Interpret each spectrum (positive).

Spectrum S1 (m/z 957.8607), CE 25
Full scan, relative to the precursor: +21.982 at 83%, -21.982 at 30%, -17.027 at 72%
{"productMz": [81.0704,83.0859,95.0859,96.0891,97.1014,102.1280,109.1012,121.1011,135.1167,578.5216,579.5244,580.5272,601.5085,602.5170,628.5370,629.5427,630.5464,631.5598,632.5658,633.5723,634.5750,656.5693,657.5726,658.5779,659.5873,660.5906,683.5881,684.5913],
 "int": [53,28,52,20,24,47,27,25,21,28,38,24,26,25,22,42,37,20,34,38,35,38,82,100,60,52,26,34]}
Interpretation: Fragments with one fitting formula: 135.1167 C10H15+, 121.1011 C9H13+, 109.1012 C8H13+, 102.1280 C6H16N+, 97.1014 C7H13+, 95.0859 C7H11+, 83.0859 C6H11+, 81.0704 C6H9+. No formula scored well. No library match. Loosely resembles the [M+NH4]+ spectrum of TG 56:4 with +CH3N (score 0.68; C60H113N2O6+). tR 16.9 min.

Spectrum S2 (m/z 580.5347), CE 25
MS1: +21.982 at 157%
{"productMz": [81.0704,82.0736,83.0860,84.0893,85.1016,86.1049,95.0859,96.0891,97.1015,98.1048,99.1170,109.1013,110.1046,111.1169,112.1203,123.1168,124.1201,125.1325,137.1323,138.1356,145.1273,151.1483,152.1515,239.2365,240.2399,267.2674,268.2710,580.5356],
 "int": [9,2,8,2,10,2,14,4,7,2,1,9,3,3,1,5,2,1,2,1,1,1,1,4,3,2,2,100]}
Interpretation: Fragments with one fitting formula: 151.1483 C11H19+, 137.1323 C10H17+, 125.1325 C9H17+, 123.1168 C9H15+, 111.1169 C8H15+, 109.1013 C8H13+, 99.1170 C7H15+, 97.1015 C7H13+, 95.0859 C7H11+, 85.1016 C6H13+, 83.0860 C6H11+, 81.0704 C6H9+. No formula scored well. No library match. tR 16.9 min.

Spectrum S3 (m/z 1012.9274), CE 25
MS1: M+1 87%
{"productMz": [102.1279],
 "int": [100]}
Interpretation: Tentative composition C65H122NO6+. Class: Glycerolipids. This scan alone may not settle the call. tR 17.0 min.

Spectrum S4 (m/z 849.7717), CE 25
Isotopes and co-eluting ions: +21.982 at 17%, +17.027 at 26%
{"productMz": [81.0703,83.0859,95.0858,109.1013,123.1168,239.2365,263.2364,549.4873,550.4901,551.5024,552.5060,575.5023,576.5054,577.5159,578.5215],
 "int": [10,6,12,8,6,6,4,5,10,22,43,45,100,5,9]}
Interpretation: Composition C53H102NO6+; not identified further. The selected precursor is its M+1 isotope peak. tR 17.0 min.

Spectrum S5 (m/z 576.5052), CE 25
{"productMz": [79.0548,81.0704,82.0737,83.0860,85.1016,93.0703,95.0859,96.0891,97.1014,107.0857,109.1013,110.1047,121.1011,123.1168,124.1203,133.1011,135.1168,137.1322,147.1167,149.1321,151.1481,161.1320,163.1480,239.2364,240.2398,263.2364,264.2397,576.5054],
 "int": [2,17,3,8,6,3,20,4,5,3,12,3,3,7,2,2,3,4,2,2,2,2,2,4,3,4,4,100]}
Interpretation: Fragments with one fitting formula: 163.1480 C12H19+, 151.1481 C11H19+, 149.1321 C11H17+, 147.1167 C11H15+, 137.1322 C10H17+, 135.1168 C10H15+, 133.1011 C10H13+, 123.1168 C9H15+, 121.1011 C9H13+, 109.1013 C8H13+, 107.0857 C8H11+, 97.1014 C7H13+, 95.0859 C7H11+, 93.0703 C7H9+, 85.1016 C6H13+, 83.0860 C6H11+, 81.0704 C6H9+, 79.0548 C6H7+. No formula scored well. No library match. tR 16.9 min.

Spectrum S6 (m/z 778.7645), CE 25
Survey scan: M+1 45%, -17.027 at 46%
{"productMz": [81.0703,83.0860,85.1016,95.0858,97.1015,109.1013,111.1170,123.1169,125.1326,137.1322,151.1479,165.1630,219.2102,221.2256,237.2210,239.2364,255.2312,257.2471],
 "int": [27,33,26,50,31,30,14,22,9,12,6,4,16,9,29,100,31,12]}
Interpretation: Likely formula C50H96O4 ([M+NH4]+, ion C50H100NO4+). tR 16.9 min.
Fragment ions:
  m/z 81.0703 C6H9+
  m/z 83.0860 C6H11+
  m/z 85.1016 C6H13+
  m/z 95.0858 C7H11+
  m/z 97.1015 C7H13+
  m/z 109.1013 C8H13+
  m/z 111.1170 C8H15+
  m/z 123.1169 C9H15+
  m/z 125.1326 C9H17+
  m/z 137.1322 C10H17+
  m/z 151.1479 C11H19+
  m/z 219.2102 C16H27+
  m/z 237.2210 C16H29O+
  m/z 239.2364 C16H31O+
  m/z 255.2312 C16H31O2+
  m/z 257.2471 C16H33O2+

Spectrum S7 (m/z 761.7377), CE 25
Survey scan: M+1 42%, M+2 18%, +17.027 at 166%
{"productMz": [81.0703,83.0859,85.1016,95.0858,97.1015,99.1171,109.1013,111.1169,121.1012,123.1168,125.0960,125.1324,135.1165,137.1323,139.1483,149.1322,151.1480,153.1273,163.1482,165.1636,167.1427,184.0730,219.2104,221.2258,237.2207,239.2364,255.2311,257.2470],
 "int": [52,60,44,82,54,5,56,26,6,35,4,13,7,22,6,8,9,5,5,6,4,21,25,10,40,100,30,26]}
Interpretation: Tentative composition C50H97O4+. This ion alone may not settle the call. tR 16.9 min.
Fragment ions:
  m/z 81.0703 C6H9+
  m/z 83.0859 C6H11+
  m/z 85.1016 C6H13+
  m/z 95.0858 C7H11+
  m/z 97.1015 C7H13+
  m/z 99.1171 C7H15+
  m/z 109.1013 C8H13+
  m/z 111.1169 C8H15+
  m/z 121.1012 C9H13+
  m/z 123.1168 C9H15+
  m/z 125.0960 C8H13O+
  m/z 125.1324 C9H17+
  m/z 135.1165 C10H15+
  m/z 137.1323 C10H17+
  m/z 139.1483 C10H19+
  m/z 149.1322 C11H17+
  m/z 151.1480 C11H19+
  m/z 153.1273 C10H17O+
  m/z 163.1482 C12H19+
  m/z 165.1636 C12H21+
  m/z 167.1427 C11H19O+
  m/z 219.2104 C16H27+
  m/z 221.2258 C16H29+
  m/z 237.2207 C16H29O+
  m/z 239.2364 C16H31O+
  m/z 257.2470 C16H33O2+

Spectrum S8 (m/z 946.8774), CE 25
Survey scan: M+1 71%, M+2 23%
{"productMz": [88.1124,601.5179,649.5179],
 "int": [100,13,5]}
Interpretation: Tentative composition C60H116NO6+. This scan alone may not settle the call. tR 17.0 min.

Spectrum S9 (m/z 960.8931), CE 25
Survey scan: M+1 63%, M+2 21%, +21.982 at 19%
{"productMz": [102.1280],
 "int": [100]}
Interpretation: Tentative composition C61H118NO6+. tR 17.0 min.

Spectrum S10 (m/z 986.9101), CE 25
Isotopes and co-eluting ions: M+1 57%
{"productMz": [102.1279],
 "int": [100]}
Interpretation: Tentative composition C63H120NO6+. Class: Glycerolipids. tR 16.9 min.

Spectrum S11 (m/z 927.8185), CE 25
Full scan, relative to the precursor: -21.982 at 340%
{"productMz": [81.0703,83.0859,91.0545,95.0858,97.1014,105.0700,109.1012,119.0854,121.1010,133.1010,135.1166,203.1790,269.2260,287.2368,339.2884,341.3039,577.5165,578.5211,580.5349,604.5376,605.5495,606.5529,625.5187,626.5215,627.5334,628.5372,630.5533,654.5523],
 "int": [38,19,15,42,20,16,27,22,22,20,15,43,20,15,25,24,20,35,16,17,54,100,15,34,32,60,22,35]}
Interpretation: Composition C59H108NO6+; not identified further. Class: Glycerolipids. The selected precursor is its M+1 isotope peak. tR 17.0 min.

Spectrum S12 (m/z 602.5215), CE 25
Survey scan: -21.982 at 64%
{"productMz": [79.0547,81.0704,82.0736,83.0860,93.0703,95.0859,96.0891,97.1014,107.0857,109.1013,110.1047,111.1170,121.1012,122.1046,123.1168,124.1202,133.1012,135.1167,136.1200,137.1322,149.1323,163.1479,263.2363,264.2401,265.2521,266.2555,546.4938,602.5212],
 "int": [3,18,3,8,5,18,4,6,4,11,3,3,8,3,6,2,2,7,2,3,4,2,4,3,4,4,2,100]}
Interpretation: Fragments with one fitting formula: 163.1479 C12H19+, 149.1323 C11H17+, 137.1322 C10H17+, 135.1167 C10H15+, 133.1012 C10H13+, 123.1168 C9H15+, 121.1012 C9H13+, 111.1170 C8H15+, 109.1013 C8H13+, 107.0857 C8H11+, 97.1014 C7H13+, 95.0859 C7H11+, 93.0703 C7H9+, 83.0860 C6H11+, 81.0704 C6H9+, 79.0547 C6H7+. No formula scored well. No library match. tR 16.9 min.

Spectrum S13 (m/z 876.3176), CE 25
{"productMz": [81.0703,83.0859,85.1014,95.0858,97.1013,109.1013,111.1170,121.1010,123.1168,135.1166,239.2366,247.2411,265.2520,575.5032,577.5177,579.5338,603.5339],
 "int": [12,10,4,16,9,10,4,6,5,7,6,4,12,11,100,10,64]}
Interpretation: Fragments with one fitting formula: 135.1166 C10H15+, 123.1168 C9H15+, 121.1010 C9H13+, 109.1013 C8H13+, 97.1013 C7H13+, 95.0858 C7H11+, 83.0859 C6H11+, 81.0703 C6H9+. No formula scored well. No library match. The spectrum may be mixed. tR 16.9 min.

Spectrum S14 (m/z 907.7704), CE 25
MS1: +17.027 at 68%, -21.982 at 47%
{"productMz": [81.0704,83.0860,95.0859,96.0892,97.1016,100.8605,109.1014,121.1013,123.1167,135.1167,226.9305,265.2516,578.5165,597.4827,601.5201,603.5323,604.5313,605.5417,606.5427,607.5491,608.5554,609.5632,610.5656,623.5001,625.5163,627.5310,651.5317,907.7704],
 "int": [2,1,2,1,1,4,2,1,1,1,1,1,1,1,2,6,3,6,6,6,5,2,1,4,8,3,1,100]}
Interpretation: Tentatively CCCCCCCCC=CCCCCCCCC(=O)OC(COC(=O)CCCCCCCCCCCCCCC)COC(=O)CCCCCCCC1CC1CC1CC1CCCCC or a related isomer (C57H104O6, [M+Na]+). tR 16.9 min.
Fragment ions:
  m/z 81.0704 C6H9+
  m/z 83.0860 C6H11+
  m/z 95.0859 C7H11+
  m/z 97.1016 C7H13+
  m/z 109.1014 C8H13+
  m/z 121.1013 C9H13+
  m/z 123.1167 C9H15+
  m/z 135.1167 C10H15+
  m/z 265.2516 C16H34NaO+
  m/z 603.5323 C37H72NaO4+
  m/z 607.5491 C42H71O2+
  m/z 608.5554 C42H72O2+•
  m/z 609.5632 C42H73O2+
  m/z 623.5001 C39H68NaO4+
  m/z 625.5163 C39H70NaO4+
  m/z 627.5310 C39H72NaO4+
  m/z 651.5317 C41H72NaO4+
  m/z 907.7704 precursor

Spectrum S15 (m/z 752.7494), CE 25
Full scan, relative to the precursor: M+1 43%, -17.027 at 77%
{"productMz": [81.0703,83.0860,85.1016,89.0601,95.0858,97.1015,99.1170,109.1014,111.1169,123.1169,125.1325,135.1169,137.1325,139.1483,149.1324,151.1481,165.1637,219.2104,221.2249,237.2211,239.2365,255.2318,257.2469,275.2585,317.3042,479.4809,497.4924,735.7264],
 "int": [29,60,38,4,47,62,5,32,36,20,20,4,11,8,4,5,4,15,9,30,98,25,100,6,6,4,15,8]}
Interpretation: Likely formula C48H94O4 ([M+NH4]+, ion C48H98NO4+). tR 16.9 min.
Candidates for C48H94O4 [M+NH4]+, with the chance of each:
  16-hexadecanoyloxyhexadecyl hexadecanoate, CCCCCCCCCCCCCCCC(=O)OCCCCCCCCCCCCCCCCOC(=O)CCCCCCCCCCCCCCC: 18%
  1,2-O,O-dihexadecanoyl-1,2-hexadecanediol, CCCCCCCCCCCCCCCC(=O)OCC(CCCCCCCCCCCCCC)OC(=O)CCCCCCCCCCCCCCC: 9%
  other: 73%
Fragment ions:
  m/z 81.0703 C6H9+
  m/z 83.0860 C6H11+
  m/z 85.1016 C6H13+
  m/z 95.0858 C7H11+
  m/z 97.1015 C7H13+
  m/z 99.1170 C7H15+
  m/z 109.1014 C8H13+
  m/z 111.1169 C8H15+
  m/z 123.1169 C9H15+
  m/z 125.1325 C9H17+
  m/z 135.1169 C10H15+
  m/z 137.1325 C10H17+
  m/z 139.1483 C10H19+
  m/z 149.1324 C11H17+
  m/z 151.1481 C11H19+
  m/z 165.1637 C12H21+
  m/z 219.2104 C16H27+
  m/z 237.2211 C16H29O+
  m/z 239.2365 C16H31O+
  m/z 255.2318 C16H31O2+
  m/z 257.2469 C16H33O2+
  m/z 275.2585 C16H35O3+
  m/z 317.3042 C19H41O3+
  m/z 497.4924 C32H65O3+
  m/z 735.7264 C48H95O4+

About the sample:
Species: Mus musculus
Mass spectrometer: Thermo Q Exactive Plus Orbitrap
Treatment: 24 h fasting, no NAC
Method: positive mode, reversed phase C18
Genotype: wild type
Material: liver
Study: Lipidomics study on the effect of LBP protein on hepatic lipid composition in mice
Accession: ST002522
